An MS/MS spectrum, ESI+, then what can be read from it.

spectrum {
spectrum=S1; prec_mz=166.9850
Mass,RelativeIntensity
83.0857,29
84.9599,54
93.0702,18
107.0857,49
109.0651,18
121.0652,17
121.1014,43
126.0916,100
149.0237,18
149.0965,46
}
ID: No formula scored well. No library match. Eluted at 12.2 min.

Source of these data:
MS platform: Q Exactive HF
Preparation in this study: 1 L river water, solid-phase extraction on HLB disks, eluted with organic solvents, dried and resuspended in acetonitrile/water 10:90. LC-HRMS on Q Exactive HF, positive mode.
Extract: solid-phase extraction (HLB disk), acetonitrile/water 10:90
Material: river surface water
Setting: river, Luxembourg monitoring
Method: LC-HRMS Q Exactive HF, positive mode
Study: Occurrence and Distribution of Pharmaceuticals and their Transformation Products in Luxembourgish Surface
